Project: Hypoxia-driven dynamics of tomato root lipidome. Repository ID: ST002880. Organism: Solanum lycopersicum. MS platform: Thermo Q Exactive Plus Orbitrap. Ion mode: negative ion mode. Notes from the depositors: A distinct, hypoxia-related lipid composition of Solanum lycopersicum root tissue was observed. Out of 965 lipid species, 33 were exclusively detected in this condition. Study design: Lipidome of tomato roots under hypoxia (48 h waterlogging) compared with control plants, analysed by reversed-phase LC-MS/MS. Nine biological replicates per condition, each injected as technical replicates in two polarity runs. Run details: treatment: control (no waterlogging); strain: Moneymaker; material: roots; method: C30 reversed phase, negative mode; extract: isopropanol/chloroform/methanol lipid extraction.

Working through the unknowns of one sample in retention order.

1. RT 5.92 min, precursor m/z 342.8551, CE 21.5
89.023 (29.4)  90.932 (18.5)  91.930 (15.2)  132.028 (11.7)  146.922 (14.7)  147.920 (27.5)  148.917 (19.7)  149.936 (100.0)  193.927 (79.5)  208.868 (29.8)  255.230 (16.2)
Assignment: Likely inorganic or metal-containing ion.

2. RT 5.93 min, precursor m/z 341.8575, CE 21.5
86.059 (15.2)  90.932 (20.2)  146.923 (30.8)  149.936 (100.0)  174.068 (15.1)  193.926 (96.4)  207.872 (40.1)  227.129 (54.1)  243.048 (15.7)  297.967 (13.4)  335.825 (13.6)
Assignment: Likely inorganic or metal-containing ion.

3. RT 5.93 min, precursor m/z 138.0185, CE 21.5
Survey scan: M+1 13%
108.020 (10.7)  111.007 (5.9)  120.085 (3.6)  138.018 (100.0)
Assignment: Likely inorganic or metal-containing ion. This scan alone may not settle the call.

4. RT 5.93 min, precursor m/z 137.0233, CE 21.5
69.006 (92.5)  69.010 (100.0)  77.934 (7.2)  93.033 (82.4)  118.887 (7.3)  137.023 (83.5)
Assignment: Likely inorganic or metal-containing ion. This scan alone may not settle the call. The spectrum may be mixed.

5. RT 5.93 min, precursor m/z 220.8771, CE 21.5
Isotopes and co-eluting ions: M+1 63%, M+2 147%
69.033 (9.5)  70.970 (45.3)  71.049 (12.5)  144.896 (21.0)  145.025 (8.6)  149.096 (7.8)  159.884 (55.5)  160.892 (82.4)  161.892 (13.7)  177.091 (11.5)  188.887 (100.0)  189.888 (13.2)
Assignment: Likely inorganic or metal-containing ion.

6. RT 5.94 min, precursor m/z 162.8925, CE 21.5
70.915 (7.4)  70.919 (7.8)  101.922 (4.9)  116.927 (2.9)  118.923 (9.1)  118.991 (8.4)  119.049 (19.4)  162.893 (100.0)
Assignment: Likely inorganic or metal-containing ion. This scan alone may not settle the call. The spectrum may be mixed.

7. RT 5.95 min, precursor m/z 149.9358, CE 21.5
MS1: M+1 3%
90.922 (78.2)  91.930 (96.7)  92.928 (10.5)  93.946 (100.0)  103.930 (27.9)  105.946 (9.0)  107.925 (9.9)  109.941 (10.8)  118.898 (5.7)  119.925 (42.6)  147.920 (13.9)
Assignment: Likely inorganic or metal-containing ion.

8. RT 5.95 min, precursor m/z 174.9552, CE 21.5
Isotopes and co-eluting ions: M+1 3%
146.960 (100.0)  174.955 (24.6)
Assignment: Likely inorganic or metal-containing ion. This scan alone may not settle the call.
